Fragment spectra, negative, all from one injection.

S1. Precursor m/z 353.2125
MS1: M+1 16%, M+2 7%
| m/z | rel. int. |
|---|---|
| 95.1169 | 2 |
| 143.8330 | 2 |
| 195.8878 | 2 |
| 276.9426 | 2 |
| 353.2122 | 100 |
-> Tentative composition C23H29O3-. This scan alone may not settle the call. Retention time: 1674 s. Energy setting: 21.5.

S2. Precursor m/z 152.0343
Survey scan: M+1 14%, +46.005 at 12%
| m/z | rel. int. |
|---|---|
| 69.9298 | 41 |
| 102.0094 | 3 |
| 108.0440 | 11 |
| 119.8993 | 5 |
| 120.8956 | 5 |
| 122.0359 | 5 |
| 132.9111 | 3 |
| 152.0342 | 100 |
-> Precursor loses CO2 to 108.0440. Retention time: 1675 s. Energy setting: 21.5.

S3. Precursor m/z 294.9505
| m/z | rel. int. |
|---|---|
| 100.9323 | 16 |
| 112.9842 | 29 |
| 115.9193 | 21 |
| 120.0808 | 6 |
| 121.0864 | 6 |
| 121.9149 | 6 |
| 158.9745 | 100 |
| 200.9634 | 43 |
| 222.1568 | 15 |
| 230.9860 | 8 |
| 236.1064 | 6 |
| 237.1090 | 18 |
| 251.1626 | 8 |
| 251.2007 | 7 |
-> Reads as inorganic or metal-containing ion. Estimated probability 0.80. Retention time: 1675 s. Energy setting: 21.5.

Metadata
Source: Solanum lycopersicum
MS platform: Thermo Q Exactive Plus Orbitrap
Method: C30 reversed phase, negative mode
Strain: Moneymaker
Extract: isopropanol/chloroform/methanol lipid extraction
Material: roots
Treatment: hypoxia (48 h waterlogging)
Sample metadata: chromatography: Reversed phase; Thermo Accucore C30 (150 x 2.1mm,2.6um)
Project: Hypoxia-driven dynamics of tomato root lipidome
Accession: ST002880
